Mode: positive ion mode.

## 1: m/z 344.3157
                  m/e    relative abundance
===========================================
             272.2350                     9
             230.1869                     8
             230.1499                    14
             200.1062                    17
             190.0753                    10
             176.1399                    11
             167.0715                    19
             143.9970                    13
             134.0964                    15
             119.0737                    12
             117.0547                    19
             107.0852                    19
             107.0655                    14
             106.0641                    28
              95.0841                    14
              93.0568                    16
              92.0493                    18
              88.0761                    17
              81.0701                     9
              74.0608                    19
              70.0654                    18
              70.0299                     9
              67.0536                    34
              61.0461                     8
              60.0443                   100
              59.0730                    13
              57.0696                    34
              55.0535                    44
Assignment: Ion formula probably C20H42NO3+. Estimated probability 0.85. Eluted at 1.4 min.
Assigned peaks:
- m/z 55.0535 C4H7+
- m/z 57.0696 C4H9+
- m/z 60.0443 C2H6NO+
- m/z 67.0536 C5H7+
- m/z 70.0654 C4H8N+
- m/z 74.0608 C3H8NO+
- m/z 81.0701 C6H9+
- m/z 88.0761 C4H10NO+
- m/z 92.0493 C6H6N+
- m/z 93.0568 C6H7N+•
- m/z 106.0641 C7H8N+
- m/z 107.0852 C8H11+
- m/z 117.0547 C5H9O3+
- m/z 134.0964 C9H12N+

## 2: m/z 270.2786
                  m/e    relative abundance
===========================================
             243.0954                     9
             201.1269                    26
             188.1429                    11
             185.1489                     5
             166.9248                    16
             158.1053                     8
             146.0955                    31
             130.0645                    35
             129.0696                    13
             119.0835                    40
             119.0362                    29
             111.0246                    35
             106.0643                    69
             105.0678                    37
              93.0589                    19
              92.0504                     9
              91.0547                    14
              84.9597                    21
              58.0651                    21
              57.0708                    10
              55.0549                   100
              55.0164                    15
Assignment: Ion formula probably C17H36NO+. This scan alone may not settle the call. Eluted at 1.5 min.

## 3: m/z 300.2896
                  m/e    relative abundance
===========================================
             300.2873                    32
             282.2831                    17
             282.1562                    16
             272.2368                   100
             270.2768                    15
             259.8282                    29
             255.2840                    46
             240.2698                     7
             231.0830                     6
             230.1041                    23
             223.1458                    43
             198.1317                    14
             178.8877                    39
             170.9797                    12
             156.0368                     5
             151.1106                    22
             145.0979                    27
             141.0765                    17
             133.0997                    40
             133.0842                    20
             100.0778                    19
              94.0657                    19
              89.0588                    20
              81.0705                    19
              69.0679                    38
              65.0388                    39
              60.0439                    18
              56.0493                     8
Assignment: Ion formula probably C18H38NO2+. Much of the strong signal is not assigned to this ion. Eluted at 1.5 min.

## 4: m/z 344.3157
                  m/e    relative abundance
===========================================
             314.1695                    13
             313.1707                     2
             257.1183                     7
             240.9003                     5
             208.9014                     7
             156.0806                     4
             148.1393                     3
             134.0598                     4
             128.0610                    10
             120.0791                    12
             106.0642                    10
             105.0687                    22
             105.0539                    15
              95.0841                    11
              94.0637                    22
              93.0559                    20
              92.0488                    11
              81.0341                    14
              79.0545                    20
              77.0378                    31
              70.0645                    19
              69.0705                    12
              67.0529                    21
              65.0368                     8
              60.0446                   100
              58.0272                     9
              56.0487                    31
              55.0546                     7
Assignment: A weak lead: Cer 20:0;O2, C20H41NO3, [M+H]+. Estimated probability 0.52. Eluted at 1.5 min.
Assigned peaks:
- m/z 55.0546 C4H7+
- m/z 56.0487 C3H6N+
- m/z 60.0446 C2H6NO+
- m/z 69.0705 C5H9+
- m/z 70.0645 C4H8N+
- m/z 77.0378 C6H5+
- m/z 79.0545 C6H7+
- m/z 81.0341 C5H5O+
- m/z 92.0488 C6H6N+
- m/z 105.0539 C4H9O3+
- m/z 106.0642 C7H8N+

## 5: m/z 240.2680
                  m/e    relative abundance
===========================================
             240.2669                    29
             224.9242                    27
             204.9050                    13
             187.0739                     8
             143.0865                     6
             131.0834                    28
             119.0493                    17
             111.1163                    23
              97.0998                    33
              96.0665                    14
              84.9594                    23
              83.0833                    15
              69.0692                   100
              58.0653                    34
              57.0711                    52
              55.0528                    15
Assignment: C16H34N+; most likely C16H33N as [M+H]+. No structure assigned. Eluted at 1.5 min.

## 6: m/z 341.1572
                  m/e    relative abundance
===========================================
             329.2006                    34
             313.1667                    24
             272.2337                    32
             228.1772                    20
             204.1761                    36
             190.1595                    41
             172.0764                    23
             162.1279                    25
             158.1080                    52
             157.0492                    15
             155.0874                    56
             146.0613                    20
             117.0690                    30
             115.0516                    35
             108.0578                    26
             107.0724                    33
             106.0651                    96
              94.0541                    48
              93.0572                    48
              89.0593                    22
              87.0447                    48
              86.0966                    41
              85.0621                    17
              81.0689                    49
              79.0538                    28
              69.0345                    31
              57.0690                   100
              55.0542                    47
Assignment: Low-mass fragments fit 162.1279 C11H16N+, 117.0690 C9H9+, 106.0651 C7H8N+, 89.0593 C4H9O2+, 87.0447 C4H7O2+, 86.0966 C5H12N+, 81.0689 C6H9+, 79.0538 C6H7+, 57.0690 C4H9+, 55.0542 C4H7+. Often a marker: 89.0593 (polyethylene glycol unit), 86.0966 (leucine or isoleucine immonium); isomers are possible. Eluted at 1.5 min.

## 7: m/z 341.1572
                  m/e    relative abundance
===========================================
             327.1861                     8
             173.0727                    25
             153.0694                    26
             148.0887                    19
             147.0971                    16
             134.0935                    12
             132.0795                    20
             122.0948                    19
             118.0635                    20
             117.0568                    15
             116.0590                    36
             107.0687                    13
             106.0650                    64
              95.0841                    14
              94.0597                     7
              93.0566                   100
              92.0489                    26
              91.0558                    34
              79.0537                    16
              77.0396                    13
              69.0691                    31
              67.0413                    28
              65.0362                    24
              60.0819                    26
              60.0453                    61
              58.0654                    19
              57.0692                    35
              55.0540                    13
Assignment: The ion is C15H26NaO7+. This ion alone may not settle the call. Much of the strong signal is not assigned to this ion. Eluted at 1.5 min.

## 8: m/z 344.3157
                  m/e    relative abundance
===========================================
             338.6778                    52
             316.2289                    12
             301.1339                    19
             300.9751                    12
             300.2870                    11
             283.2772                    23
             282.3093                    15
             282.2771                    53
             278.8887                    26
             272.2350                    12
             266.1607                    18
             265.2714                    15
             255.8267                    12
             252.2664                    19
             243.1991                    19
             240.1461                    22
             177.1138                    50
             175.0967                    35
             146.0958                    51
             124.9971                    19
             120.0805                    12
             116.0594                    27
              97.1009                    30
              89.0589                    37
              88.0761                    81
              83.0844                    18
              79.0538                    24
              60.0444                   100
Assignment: The ion is C20H42NO3+. Eluted at 1.5 min.

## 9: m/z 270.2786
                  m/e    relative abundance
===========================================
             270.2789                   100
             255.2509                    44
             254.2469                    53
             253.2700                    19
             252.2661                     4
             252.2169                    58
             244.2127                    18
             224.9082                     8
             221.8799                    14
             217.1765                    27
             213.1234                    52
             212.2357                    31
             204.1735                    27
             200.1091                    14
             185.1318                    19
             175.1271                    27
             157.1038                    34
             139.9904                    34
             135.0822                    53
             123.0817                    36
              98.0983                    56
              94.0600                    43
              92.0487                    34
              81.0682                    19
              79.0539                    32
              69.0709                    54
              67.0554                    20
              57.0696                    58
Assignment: Ion formula probably C17H36NO+. Much of the strong signal is not assigned to this ion. Eluted at 1.5 min.

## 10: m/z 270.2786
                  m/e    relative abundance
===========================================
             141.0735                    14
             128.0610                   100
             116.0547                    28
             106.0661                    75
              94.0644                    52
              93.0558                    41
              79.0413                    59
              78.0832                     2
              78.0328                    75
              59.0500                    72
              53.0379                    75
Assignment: Ion formula probably C17H36NO+. This scan alone may not settle the call. Eluted at 1.5 min.

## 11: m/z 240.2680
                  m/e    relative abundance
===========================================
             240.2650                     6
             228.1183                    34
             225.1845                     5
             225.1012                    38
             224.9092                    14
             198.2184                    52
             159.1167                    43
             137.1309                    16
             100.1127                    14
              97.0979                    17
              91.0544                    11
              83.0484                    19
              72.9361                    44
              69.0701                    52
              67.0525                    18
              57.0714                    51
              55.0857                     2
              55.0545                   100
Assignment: Ion formula probably C16H34N+. Much of the strong signal is not assigned to this ion. Eluted at 1.6 min.

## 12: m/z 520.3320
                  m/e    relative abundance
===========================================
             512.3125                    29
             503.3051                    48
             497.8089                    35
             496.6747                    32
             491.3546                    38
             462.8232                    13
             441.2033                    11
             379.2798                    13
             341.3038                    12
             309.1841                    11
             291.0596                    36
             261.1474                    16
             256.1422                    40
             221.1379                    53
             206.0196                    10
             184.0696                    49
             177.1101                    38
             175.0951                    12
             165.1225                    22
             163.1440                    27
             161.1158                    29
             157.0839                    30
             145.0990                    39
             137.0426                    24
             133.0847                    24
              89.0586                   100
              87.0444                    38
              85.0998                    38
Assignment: Losses from the precursor: NH3 to 503.3051. Low-mass fragments fit 165.1225 C6H17N2O3+, 163.1440 C7H19N2O2+, 87.0444 C4H7O2+. Eluted at 1.6 min.

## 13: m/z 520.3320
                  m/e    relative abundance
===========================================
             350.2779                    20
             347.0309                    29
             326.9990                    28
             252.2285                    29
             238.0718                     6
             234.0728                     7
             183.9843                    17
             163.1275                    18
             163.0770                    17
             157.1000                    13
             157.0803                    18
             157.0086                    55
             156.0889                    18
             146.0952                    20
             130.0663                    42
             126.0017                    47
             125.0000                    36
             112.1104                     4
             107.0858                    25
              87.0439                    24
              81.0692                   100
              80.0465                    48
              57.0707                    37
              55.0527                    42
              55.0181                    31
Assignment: The ion is C22H50NO12+. This scan alone may not settle the call. Eluted at 1.6 min.

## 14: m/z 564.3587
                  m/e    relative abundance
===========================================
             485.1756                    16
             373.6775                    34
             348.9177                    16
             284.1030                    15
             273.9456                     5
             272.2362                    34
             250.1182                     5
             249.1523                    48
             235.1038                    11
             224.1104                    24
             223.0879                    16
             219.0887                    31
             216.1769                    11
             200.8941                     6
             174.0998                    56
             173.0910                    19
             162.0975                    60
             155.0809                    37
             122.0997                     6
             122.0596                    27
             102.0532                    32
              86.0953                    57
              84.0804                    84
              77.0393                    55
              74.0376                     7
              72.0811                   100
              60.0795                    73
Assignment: Ion formula probably C24H54NO13+. This scan alone may not settle the call. Eluted at 1.6 min.

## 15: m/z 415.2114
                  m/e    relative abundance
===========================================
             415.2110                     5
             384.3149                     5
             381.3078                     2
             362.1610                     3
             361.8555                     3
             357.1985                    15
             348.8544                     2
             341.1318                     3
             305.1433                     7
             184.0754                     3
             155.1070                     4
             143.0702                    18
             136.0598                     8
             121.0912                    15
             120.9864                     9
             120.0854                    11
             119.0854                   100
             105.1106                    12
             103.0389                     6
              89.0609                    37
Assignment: Ion formula probably C24H31O6+. Estimated probability 0.71. Eluted at 1.6 min.
Structure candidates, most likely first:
- Schizandrin, COc1cc2c(c(OC)c1OC)-c1c(cc(OC)c(OC)c1OC)CC(C)(O)C(C)C2 as [M+H-H2O]+ 19%
- Dimethyldibenzylidene sorbitol, Cc1ccc(C2OC3COC(c4ccc(C)c(C)c4)OC3C(C(O)CO)O2)cc1C as [M+H]+ 3%
- none of these 78%
Assigned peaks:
- m/z 103.0389 C4H7O3+
- m/z 119.0854 C9H11+
- m/z 143.0702 C7H11O3+
- m/z 415.2110 C24H31O6+ (precursor)

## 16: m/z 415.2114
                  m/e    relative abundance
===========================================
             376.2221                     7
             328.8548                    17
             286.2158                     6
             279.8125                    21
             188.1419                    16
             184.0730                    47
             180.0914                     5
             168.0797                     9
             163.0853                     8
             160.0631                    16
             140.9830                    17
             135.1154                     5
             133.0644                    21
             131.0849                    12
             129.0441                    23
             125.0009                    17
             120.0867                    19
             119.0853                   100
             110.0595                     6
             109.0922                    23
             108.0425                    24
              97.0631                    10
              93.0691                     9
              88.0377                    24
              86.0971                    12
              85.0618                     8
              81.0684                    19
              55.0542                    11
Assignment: Low-mass fragments fit 131.0849 C10H11+, 129.0441 C8H5N2+, 119.0853 C9H11+, 93.0691 C7H9+, 86.0971 C5H12N+, 55.0542 C4H7+. Eluted at 1.6 min.

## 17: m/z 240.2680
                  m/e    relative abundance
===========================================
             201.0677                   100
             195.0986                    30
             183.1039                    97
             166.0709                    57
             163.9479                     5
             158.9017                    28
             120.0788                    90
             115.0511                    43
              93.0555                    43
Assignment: Ion formula probably C16H34N+. This scan alone may not settle the call. Much of the strong signal is not assigned to this ion. Eluted at 1.6 min.

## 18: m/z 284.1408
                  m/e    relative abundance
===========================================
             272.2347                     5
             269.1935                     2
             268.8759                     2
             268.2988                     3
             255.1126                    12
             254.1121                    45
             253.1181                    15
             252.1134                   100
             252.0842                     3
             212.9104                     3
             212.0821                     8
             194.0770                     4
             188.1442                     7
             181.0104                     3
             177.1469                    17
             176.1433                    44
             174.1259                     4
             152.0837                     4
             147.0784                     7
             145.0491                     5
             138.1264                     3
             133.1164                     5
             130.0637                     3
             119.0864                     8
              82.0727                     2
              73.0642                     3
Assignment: Tentatively Metolachlor, CCc1cccc(C)c1N(C(=O)CCl)C(C)COC (C15H22ClNO2, [M+H]+). Estimated probability 0.67. Eluted at 1.6 min.
Structure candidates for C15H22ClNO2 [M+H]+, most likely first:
- Metolachlor, CCc1cccc(C)c1N(C(=O)CCl)C(C)COC 67%
- none of these 33%
Assigned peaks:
- m/z 119.0864 C9H11+ (loss of C6H12ClNO2)
- m/z 152.0837 C6H15ClNO+ (loss of C9H8O)
- m/z 176.1433 C12H18N+ (loss of C3H5ClO2)
- m/z 188.1442 C13H18N+ (loss of C2H5ClO2)
- m/z 252.1134 C14H19ClNO+ (loss of CH4O)

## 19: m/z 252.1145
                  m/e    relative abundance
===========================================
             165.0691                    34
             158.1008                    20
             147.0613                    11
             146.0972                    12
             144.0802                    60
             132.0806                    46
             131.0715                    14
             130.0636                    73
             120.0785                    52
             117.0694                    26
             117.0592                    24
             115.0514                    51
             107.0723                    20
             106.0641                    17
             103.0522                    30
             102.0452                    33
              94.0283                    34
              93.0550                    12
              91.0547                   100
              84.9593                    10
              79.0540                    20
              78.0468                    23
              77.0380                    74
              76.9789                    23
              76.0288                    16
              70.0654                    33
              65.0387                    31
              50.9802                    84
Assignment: Ion formula probably C13H19NO2P+. This scan alone may not settle the call. Eluted at 1.6 min.

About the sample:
Organism or sample type: Tunicata
MS platform: 6545 Q-TOF LC/MS
Preparation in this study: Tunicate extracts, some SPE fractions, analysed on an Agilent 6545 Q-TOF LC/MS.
Material: tunicate
Method: Agilent 6545 Q-TOF LC/MS
Data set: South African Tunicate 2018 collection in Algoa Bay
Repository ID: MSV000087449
